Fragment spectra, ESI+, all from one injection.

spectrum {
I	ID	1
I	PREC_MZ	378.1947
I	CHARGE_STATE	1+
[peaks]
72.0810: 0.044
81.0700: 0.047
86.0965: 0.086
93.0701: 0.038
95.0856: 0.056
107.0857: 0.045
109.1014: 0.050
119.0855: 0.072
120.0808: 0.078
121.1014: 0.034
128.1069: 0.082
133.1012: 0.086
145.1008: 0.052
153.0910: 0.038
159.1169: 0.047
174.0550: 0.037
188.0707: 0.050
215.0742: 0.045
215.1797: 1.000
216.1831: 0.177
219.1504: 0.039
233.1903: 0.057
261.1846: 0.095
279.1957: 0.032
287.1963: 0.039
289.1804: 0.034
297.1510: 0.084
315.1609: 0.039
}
Low-mass fragments fit 145.1008 C11H13+, 133.1012 C10H13+, 120.0808 C8H10N+, 119.0855 C9H11+, 95.0856 C7H11+, 86.0965 C5H12N+. Candidate ion formulas, none certain: C20H29ClN3O2+ (score 0.26, explains 96%). RT 165 s.

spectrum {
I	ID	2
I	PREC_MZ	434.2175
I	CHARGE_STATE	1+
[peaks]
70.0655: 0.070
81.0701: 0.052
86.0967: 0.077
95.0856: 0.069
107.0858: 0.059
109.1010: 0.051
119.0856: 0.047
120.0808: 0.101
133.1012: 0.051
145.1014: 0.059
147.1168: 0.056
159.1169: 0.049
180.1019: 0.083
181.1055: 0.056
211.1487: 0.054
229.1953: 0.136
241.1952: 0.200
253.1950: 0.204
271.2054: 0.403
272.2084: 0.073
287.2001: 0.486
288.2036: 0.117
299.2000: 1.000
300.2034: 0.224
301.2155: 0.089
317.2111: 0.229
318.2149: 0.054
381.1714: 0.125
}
Low-mass fragments fit 147.1168 C11H15+, 145.1014 C11H13+, 133.1012 C10H13+, 120.0808 C8H10N+, 109.1010 C8H13+, 107.0858 C8H11+, 95.0856 C7H11+, 86.0967 C5H12N+, 81.0701 C6H9+, 70.0655 C4H8N+. RT 166 s.

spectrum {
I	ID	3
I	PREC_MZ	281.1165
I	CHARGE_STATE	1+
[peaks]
103.0390: 0.026
105.0700: 0.017
107.0492: 0.721 C7H7O+ (C11H10O2 lost)
108.0525: 0.051
125.0961: 0.056
133.0648: 0.279 C9H9O+ (C9H8O2 lost)
134.0680: 0.028
145.0648: 0.132 C10H9O+ (C8H8O2 lost)
159.0805: 0.029 C11H11O+ (C7H6O2 lost)
161.0598: 0.169 C10H9O2+ (C8H8O lost)
162.0631: 0.019
175.0752: 0.020
187.0754: 0.261 C12H11O2+ (C6H6O lost)
188.0786: 0.035
221.0961: 0.015
235.1124: 0.027
239.1067: 0.085 C16H15O2+ (C2H2O lost)
240.1099: 0.017
245.1539: 0.017
263.1061: 0.231 C18H15O2+ (H2O lost)
263.1642: 0.019
264.1089: 0.042
281.1167: 1.000 C18H17O3+ precursor
}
Composition C18H17O3+; not identified further. (p = 1.00). RT 165 s.
Structure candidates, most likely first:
0.24 Enterolactone, O=C1OCC(Cc2cccc(O)c2)C1Cc1cccc(O)c1 as [M+H-H2O]+
0.09 O=CC(=Cc1ccc(O)cc1)CC=Cc1ccc(O)cc1 as [M+H]+
0.67 other

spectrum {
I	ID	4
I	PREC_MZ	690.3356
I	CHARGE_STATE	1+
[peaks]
70.0655: 0.317 C4H8N+
72.0812: 0.083 C4H10N+
84.0810: 0.024
86.0966: 0.170 C5H12N+
104.0532: 0.024
116.0706: 0.118 C5H10NO2+
120.0808: 0.052 C8H10N+
126.0916: 0.056 C7H12NO+
129.1024: 0.024
136.0756: 0.026
138.0917: 0.067 C8H12NO+
166.0865: 0.241 C9H12NO2+
168.1020: 0.053 C9H14NO2+
180.1020: 1.000 C10H14NO2+
181.1054: 0.136
213.1235: 0.985 C10H17N2O3+
214.1270: 0.086
245.1651: 0.085 C15H21N2O+
303.1695: 0.107 C17H23N2O3+
304.1730: 0.030
305.1856: 0.598 C17H25N2O3+
306.1898: 0.127
321.1166: 0.024
331.1627: 0.130 C13H23N4O6+
333.1686: 0.031
344.1713: 0.025
379.1197: 0.077
397.1057: 0.103 C17H21N2O7S+
}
Likely formula C30H51N5O11S ([M+H]+, ion C30H52N5O11S+). A better scan would help confirm this. (p = 0.72). RT 163 s.
Structure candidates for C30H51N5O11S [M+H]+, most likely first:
0.15 CSCCC(NCC(=O)C(O)C(O)C(O)CO)C(=O)NC(C)C(=O)NC(CC(C)C)C(=O)N1CCCC1C(=O)N1CCCC1C(=O)O (in silico)
0.85 other

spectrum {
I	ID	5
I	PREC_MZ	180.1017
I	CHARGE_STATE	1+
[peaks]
55.0184: 0.015 C3H3O+ (C7H11NO lost)
56.9653: 0.111
67.0545: 0.027 C5H7+ (C5H7NO2 lost)
79.0545: 0.038 C6H7+ (C4H7NO2 lost)
81.0702: 0.018 C6H9+ (C4H5NO2 lost)
91.0543: 0.028 C7H7+ (C3H7NO2 lost)
93.0699: 0.046 C7H9+ (C3H5NO2 lost)
97.9914: 0.063
105.0335: 0.023 C7H5O+ (C3H9NO lost)
105.0701: 0.020 C8H9+ (C2H5NO2 lost)
107.0854: 0.033 C8H11+ (C2H3NO2 lost)
110.0964: 0.014 C7H12N+ (C3H2O2 lost)
116.0021: 0.037
117.0697: 0.027 C9H9+ (CH5NO2 lost)
119.0856: 0.032 C9H11+ (CH3NO2 lost)
120.0808: 0.099 C8H10N+ (C2H4O2 lost)
121.0648: 0.020 C8H9O+ (C2H5NO lost)
121.0885: 0.061 C8H11N+•
121.1012: 0.108 C9H13+ (CHNO2 lost)
133.1012: 0.020
135.0806: 0.070 C9H11O+ (CH3NO lost)
135.1167: 0.030
136.1121: 0.020 C9H14N+ (CO2 lost)
138.0915: 0.109 C8H12NO+ (C2H2O lost)
162.0914: 0.058 C10H12NO+ (H2O lost)
163.0751: 0.034 C10H11O2+ (NH3 lost)
163.1120: 0.030
180.1019: 1.000 C10H14NO2+ precursor
}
Composition C10H14NO2+; not identified further. (p = 0.99). RT 162 s.

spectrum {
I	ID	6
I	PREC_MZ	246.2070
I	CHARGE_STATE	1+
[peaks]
56.9653: 0.123
69.0702: 0.143 C5H9+ (C8H19NO3 lost)
81.0700: 0.170 C6H9+ (C7H19NO3 lost)
84.0808: 0.156 C5H10N+ (C8H18O3 lost)
86.0966: 1.000 C5H12N+ (C8H16O3 lost)
95.0856: 0.135 C7H11+ (C6H17NO3 lost)
105.0702: 0.134 C8H9+ (C5H19NO3 lost)
107.0492: 0.168 C7H7O+ (C6H21NO2 lost)
107.0857: 0.131 C8H11+ (C5H17NO3 lost)
112.0758: 0.202 C6H10NO+ (C7H18O2 lost)
119.0857: 0.132 C9H11+ (C4H17NO3 lost)
121.1011: 0.135 C9H13+ (C4H15NO3 lost)
124.0870: 0.485
131.0853: 0.134 C10H11+ (C3H17NO3 lost)
133.1009: 0.141 C10H13+ (C3H15NO3 lost)
145.1010: 0.178
147.1168: 0.266 C11H15+ (C2H13NO3 lost)
163.1117: 0.155
172.0885: 0.130
173.0962: 0.156
191.1068: 0.427
193.1223: 0.163
209.1169: 0.172
210.1853: 0.563 C13H24NO+ (2 H2O lost)
228.1958: 0.816 C13H26NO2+ (H2O lost)
229.1414: 0.150
229.1984: 0.166
246.2065: 0.899 C13H28NO3+ precursor
}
Likely formula C13H27NO3 ([M+H]+, ion C13H28NO3+). (p = 0.88). RT 161 s.

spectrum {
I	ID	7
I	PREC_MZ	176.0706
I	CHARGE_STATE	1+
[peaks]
130.0652: 1.000 C9H8N+ (CH2O2 lost)
131.0686: 0.104
132.0437: 0.031
149.0238: 0.023
157.0173: 0.023
176.0706: 0.107 C10H10NO2+ precursor
}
Tentatively Indole-3-acetic acid, O=C(O)Cc1c[nH]c2ccccc12 (C10H9NO2, [M+H]+). Likely class: Indoles and derivatives. (p = 0.69). RT 164 s.
Structure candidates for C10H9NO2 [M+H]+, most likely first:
0.69 Indole-3-acetic acid, O=C(O)Cc1c[nH]c2ccccc12
0.31 other

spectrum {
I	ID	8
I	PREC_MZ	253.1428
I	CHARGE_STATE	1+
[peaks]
81.0701: 0.052 C6H9+ (C8H12O4 lost)
83.0494: 0.044 C5H7O+ (C9H14O3 lost)
83.0857: 0.040
93.0698: 0.039
95.0854: 0.040
101.0234: 0.125 C4H5O3+ (C10H16O lost)
105.0698: 0.047 C8H9+ (C6H12O4 lost)
111.0806: 0.085 C7H11O+ (C7H10O3 lost)
133.1010: 0.042 C10H13+ (C4H8O4 lost)
135.0804: 0.688 C9H11O+ (C5H10O3 lost)
136.0837: 0.065
147.1172: 0.048 C11H15+ (C3H6O4 lost)
149.0960: 0.042 C10H13O+ (C4H8O3 lost)
153.1275: 0.047 C10H17O+ (C4H4O3 lost)
157.1013: 0.048 C12H13+ (C2H8O4 lost)
162.0912: 0.063
171.1166: 0.047 C13H15+ (CH6O4 lost)
175.1117: 0.077 C12H15O+ (C2H6O3 lost)
181.0749: 0.141
189.1275: 0.119 C13H17O+ (CH2O2 + H2O lost)
190.0807: 0.309
193.1223: 1.000 C12H17O2+ (C2H4O2 lost)
194.1259: 0.163
195.1016: 0.165 C11H15O3+ (C3H6O lost)
207.1377: 0.077 C13H19O2+ (CH2O2 lost)
217.1227: 0.168 C14H17O2+ (2 H2O lost)
235.1331: 0.248 C14H19O3+ (H2O lost)
253.1420: 0.293 C14H21O4+ precursor
}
Likely formula C14H20O4 ([M+H]+, ion C14H21O4+). (p = 0.82). RT 162 s.

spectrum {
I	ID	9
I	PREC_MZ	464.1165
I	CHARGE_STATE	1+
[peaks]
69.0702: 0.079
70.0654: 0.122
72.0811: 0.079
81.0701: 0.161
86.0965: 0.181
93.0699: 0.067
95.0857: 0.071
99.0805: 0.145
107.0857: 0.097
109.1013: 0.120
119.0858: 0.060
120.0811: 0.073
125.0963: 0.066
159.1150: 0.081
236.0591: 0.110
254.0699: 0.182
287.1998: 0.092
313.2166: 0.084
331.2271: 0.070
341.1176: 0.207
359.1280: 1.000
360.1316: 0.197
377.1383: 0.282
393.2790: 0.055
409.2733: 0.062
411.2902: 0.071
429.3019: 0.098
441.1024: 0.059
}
Low-mass fragments fit 120.0811 C8H10N+, 119.0858 C9H11+, 109.1013 C8H13+, 107.0857 C8H11+, 95.0857 C7H11+, 93.0699 C7H9+, 86.0965 C5H12N+, 81.0701 C6H9+, 72.0811 C4H10N+, 70.0654 C4H8N+, 69.0702 C5H9+. Candidate ion formulas, none certain: C25H22NO6S+ (score 0.11, explains 79%). RT 163 s.

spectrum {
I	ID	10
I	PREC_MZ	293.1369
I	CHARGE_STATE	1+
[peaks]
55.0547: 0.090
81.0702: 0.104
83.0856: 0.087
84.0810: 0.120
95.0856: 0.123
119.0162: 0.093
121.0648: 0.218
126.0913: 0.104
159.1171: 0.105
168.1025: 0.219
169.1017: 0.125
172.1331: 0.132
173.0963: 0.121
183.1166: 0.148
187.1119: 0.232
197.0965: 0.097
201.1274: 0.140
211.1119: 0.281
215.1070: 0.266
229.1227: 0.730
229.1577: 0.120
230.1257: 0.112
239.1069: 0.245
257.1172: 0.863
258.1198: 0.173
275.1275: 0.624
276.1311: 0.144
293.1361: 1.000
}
Losses from the precursor: H2O to 275.1275. Low-mass fragments fit 169.1017 C13H13+, 159.1171 C12H15+, 95.0856 C7H11+, 84.0810 C5H10N+, 83.0856 C6H11+, 81.0702 C6H9+, 55.0547 C4H7+. RT 161 s.

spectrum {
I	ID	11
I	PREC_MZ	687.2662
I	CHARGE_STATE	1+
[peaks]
70.0655: 0.292 C4H8N+
72.0811: 0.186 C4H10N+
81.0702: 0.038
84.0808: 0.054 C5H10N+
86.0967: 0.357 C5H12N+
120.0809: 0.053 C8H10N+
129.1020: 0.062 C6H13N2O+
136.0762: 0.056 C8H10NO+
166.0860: 0.137 C9H12NO2+
180.1019: 0.962 C10H14NO2+
181.1051: 0.069
213.1228: 0.211 C10H17N2O3+
245.1647: 0.044 C15H21N2O+
297.1205: 0.044 C12H17N4O5+
299.1379: 0.047
301.1544: 0.062
303.1700: 0.367 C17H23N2O3+
305.1853: 0.203 C17H25N2O3+
343.1659: 1.000
344.1706: 0.314
439.2088: 0.037
450.2055: 0.056
464.2166: 0.408
465.2269: 0.314
466.2322: 0.186
467.2400: 0.043
589.3038: 0.592 C33H41N4O6+ (H2O4S lost)
590.2999: 0.216
}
Tentative composition C33H43N4O10S+. (p = 0.54). RT 162 s.

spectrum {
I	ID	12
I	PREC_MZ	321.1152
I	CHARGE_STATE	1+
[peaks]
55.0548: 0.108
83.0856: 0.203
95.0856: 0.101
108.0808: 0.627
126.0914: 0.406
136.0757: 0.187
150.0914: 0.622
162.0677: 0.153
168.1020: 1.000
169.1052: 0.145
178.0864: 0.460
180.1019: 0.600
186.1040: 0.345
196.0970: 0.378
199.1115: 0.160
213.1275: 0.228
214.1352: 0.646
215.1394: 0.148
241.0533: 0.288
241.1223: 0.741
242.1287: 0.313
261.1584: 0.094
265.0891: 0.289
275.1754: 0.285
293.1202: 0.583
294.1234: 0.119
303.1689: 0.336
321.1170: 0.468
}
Losses from the precursor: CO to 293.1202. Low-mass fragments fit 108.0808 C7H10N+, 95.0856 C7H11+, 83.0856 C6H11+, 55.0548 C4H7+. RT 164 s.

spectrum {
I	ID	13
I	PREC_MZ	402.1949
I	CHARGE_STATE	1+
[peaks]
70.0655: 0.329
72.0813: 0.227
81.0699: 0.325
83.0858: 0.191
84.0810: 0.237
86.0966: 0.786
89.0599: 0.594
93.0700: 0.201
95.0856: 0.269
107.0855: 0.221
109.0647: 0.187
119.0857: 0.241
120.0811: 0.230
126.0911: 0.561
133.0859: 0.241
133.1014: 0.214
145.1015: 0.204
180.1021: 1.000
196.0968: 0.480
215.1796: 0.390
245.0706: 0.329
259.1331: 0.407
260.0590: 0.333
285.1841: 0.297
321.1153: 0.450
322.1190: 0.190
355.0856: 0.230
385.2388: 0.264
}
Low-mass fragments fit 145.1015 C11H13+, 133.1014 C10H13+, 120.0811 C8H10N+, 119.0857 C9H11+, 107.0855 C8H11+, 95.0856 C7H11+, 93.0700 C7H9+, 89.0599 C4H9O2+, 86.0966 C5H12N+, 84.0810 C5H10N+, 83.0858 C6H11+, 81.0699 C6H9+, 72.0813 C4H10N+, 70.0655 C4H8N+. Candidate ion formulas, none certain: C19H32NO6S+ (score 0.41, explains 88%). RT 164 s.

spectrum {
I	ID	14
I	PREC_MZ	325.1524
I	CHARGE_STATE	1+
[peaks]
55.0549: 0.046 C4H7+
69.0704: 0.043 C5H9+
70.0655: 0.084 C4H8N+
81.0702: 0.085 C6H9+
83.0856: 0.057 C6H11+
93.0700: 0.071 C7H9+
95.0856: 0.089 C7H11+
105.0701: 0.052 C8H9+
107.0492: 0.110 C7H7O+
107.0853: 0.076 C8H11+
110.0714: 0.178
119.0857: 0.056 C9H11+
121.1013: 0.042 C9H13+
126.0912: 0.055 C7H12NO+ (C10H10NNaO2 lost)
146.0578: 0.243 C7H9NNaO+ (C10H13NO2 lost)
156.0770: 0.097
160.0758: 1.000 C10H10NO+ (C7H12NNaO2 lost)
161.0793: 0.108
164.0702: 0.058 C9H10NO2+ (C8H12NNaO lost)
177.1025: 0.058 C10H13N2O+ (C7H9NaO2 lost)
202.0839: 0.970 C10H13NNaO2+ (C7H9NO lost)
203.0875: 0.121
245.1174: 0.049 C15H17O3+ (C2H5N2Na lost)
261.0429: 0.052
271.1692: 0.052
289.1786: 0.112
290.1386: 0.055
307.1889: 0.078
}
Tentative composition C17H22N2NaO3+. Another ion of the same compound would help confirm this. (p = 0.55). RT 163 s.

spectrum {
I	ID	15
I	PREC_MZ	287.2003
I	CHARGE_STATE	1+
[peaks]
81.0700: 0.161 C6H9+
95.0855: 0.220 C7H11+ (C12H16O2 lost)
105.0701: 0.135 C8H9+ (C11H18O2 lost)
107.0855: 0.113 C8H11+ (C11H16O2 lost)
109.1015: 0.144 C8H13+ (C11H14O2 lost)
119.0854: 0.187 C9H11+ (C10H16O2 lost)
121.1012: 0.219 C9H13+ (C10H14O2 lost)
133.1013: 0.117 C10H13+ (C9H14O2 lost)
145.1010: 0.179 C11H13+ (C8H14O2 lost)
147.1170: 0.193 C11H15+ (C8H12O2 lost)
149.0961: 0.213 C10H13O+ (C9H14O lost)
159.1170: 0.258 C12H15+ (C7H12O2 lost)
171.1171: 0.128 C13H15+ (C6H12O2 lost)
185.1322: 0.146 C14H17+ (C5H10O2 lost)
191.1068: 0.644 C12H15O2+ (C7H12 lost)
192.1103: 0.162
193.0860: 0.562
193.1229: 0.173 C12H17O2+ (C7H10 lost)
205.1226: 0.181 C13H17O2+ (C6H10 lost)
227.0596: 0.162
233.1174: 0.295
241.1952: 1.000 C18H25+ (CH2O2 lost)
242.1991: 0.197
245.0696: 0.407
251.1277: 0.523
263.0809: 0.175
269.1901: 0.143 C19H25O+ (H2O lost)
287.1997: 0.428 C19H27O2+ precursor
}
Likely formula C19H26O2 ([M+H]+, ion C19H27O2+). (p = 0.75). RT 163 s.

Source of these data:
Source: Rattus norvegicus
Instrument: Q Exactive
Study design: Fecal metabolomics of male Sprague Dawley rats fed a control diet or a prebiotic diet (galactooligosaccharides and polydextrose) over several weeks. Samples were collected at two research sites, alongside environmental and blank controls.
Material: feces
Study: ONR RatStudy
